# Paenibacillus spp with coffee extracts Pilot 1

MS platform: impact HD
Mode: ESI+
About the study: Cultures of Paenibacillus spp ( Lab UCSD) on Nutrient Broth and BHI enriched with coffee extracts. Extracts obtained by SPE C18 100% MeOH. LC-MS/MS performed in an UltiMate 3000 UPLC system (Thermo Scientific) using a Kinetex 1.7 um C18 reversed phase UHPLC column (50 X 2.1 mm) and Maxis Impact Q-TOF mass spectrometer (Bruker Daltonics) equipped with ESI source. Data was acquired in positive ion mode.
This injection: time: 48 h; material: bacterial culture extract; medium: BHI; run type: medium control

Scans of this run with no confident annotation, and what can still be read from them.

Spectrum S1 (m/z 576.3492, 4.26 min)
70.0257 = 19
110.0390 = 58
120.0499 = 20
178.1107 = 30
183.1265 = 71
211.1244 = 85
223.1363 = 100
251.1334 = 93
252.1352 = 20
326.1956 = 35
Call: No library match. No confident formula.

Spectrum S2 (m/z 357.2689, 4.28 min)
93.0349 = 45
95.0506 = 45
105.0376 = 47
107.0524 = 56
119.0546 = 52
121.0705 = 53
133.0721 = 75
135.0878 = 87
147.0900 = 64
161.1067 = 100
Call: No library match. No confident formula.

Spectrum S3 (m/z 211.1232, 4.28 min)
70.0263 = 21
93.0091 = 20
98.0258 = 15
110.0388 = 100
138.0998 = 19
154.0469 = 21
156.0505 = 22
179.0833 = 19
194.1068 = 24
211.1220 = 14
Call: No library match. No confident formula.

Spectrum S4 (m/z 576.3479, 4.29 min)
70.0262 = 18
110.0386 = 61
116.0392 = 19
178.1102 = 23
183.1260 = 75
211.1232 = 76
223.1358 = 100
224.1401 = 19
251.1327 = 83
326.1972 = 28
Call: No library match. Tentative formulas, best first: C31H50N3O5S+ 0.16.

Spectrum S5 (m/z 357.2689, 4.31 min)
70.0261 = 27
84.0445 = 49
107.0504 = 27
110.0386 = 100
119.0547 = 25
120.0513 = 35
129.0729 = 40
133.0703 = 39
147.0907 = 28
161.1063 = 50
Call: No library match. No confident formula. Low-mass fragments fit 84.0445 C4H6NO+.

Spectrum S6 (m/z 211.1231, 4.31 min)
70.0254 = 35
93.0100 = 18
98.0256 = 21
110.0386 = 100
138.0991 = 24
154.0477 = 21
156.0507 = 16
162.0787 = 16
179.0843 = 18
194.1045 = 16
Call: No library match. No confident formula.

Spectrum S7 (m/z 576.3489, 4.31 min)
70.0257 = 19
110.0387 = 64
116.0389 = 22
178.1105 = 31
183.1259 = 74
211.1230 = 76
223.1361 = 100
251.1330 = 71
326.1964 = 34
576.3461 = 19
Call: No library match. No confident formula.

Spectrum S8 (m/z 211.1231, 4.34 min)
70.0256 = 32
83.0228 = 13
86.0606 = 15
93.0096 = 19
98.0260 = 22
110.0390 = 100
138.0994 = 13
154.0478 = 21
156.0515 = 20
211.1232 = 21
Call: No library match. No confident formula.

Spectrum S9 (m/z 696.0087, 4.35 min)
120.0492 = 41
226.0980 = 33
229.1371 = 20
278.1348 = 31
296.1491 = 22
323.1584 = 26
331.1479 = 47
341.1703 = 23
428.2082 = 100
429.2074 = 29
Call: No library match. No confident formula.

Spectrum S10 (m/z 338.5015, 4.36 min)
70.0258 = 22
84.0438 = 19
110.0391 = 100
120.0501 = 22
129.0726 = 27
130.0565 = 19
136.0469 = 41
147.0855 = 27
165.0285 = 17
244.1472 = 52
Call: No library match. No confident formula. Low-mass fragments fit 84.0438 C4H6NO+.

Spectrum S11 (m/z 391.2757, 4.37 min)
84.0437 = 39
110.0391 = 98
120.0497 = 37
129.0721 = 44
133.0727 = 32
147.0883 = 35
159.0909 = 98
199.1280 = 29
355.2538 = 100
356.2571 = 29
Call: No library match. No confident formula. Neutral losses: 2 H2O to 355.2538. Low-mass fragments fit 159.0909 C10H11N2+, 84.0437 C4H6NO+.

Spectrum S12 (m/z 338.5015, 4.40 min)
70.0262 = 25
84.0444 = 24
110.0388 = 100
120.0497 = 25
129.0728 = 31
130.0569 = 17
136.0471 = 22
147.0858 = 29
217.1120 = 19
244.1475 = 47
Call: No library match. No confident formula. Low-mass fragments fit 84.0444 C4H6NO+.

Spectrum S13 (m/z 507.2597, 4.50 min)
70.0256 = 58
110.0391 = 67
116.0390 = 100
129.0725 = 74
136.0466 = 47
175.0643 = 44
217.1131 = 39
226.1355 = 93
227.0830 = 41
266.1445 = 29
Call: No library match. No confident formula.

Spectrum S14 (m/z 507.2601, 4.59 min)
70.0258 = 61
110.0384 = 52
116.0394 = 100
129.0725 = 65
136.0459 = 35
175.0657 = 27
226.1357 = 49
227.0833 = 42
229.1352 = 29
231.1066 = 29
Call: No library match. No confident formula.

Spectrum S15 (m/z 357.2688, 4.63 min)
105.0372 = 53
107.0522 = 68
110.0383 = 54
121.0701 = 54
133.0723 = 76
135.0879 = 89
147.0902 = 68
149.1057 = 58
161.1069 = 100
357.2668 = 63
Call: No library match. No confident formula.

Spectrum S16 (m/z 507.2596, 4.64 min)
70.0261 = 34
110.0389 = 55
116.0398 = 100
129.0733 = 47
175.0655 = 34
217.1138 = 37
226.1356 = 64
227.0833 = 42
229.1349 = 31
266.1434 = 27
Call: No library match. No confident formula.

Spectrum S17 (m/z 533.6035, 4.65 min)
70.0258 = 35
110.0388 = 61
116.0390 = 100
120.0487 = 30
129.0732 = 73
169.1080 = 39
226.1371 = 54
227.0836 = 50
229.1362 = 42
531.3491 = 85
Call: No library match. No confident formula. Low-mass fragments fit 169.1080 C7H13N4O+.

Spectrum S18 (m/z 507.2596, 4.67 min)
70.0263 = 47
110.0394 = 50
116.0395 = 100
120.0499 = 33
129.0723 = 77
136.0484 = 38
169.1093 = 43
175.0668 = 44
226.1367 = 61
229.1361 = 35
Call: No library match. No confident formula.

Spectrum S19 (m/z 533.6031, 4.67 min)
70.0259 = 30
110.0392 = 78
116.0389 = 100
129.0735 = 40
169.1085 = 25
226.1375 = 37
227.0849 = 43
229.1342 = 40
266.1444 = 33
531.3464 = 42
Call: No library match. No confident formula.

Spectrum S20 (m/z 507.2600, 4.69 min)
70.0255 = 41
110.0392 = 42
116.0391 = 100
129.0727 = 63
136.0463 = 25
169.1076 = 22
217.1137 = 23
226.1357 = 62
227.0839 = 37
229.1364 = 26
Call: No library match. No confident formula. Low-mass fragments fit 169.1076 C7H13N4O+.

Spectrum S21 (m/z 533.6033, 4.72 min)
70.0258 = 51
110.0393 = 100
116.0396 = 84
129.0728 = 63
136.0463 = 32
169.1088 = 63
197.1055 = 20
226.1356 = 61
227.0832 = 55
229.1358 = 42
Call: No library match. No confident formula.

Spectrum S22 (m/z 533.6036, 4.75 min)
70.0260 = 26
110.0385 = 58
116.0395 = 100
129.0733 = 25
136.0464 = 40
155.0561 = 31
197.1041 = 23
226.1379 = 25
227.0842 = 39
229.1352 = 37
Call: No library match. No confident formula.

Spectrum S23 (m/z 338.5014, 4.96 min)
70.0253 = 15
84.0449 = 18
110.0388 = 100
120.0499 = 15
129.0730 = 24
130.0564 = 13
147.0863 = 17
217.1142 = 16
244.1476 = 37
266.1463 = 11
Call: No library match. No confident formula. Low-mass fragments fit 84.0449 C4H6NO+.

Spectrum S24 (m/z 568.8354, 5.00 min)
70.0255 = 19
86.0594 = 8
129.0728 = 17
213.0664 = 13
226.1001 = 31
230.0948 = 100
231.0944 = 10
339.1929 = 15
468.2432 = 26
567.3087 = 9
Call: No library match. No confident formula. Low-mass fragments fit 86.0594 C4H8NO+.

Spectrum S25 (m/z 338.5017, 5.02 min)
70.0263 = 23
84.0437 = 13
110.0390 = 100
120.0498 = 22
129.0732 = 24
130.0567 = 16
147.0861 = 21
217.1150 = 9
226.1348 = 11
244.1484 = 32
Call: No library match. No confident formula. Low-mass fragments fit 84.0437 C4H6NO+.

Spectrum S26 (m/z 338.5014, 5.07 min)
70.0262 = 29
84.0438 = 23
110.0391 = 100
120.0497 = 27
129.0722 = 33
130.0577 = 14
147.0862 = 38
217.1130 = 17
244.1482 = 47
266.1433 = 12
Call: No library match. No confident formula. Low-mass fragments fit 84.0438 C4H6NO+.

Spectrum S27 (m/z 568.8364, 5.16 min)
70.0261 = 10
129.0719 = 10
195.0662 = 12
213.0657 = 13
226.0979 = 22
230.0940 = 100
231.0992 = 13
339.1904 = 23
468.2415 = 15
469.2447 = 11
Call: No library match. No confident formula.

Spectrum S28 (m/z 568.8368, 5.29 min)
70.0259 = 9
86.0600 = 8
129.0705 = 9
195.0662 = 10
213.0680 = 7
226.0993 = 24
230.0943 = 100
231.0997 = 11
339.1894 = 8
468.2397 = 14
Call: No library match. No confident formula. Low-mass fragments fit 86.0600 C4H8NO+.

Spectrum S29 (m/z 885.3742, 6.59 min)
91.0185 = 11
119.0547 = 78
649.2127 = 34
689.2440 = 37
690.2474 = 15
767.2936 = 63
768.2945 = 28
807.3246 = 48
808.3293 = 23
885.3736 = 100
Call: Ion formula probably C42H61O20+. This ion alone may not settle the call.

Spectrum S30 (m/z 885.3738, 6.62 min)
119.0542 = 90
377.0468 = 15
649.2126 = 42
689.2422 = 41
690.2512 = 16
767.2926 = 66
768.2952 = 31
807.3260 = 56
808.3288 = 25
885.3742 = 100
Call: Ion formula probably C42H61O20+. This ion alone may not settle the call.
Fragment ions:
649.2126 C31H37O15+
690.2512 C34H42O15+•
767.2926 C40H47O15+
807.3260 C36H55O20+
885.3742 precursor
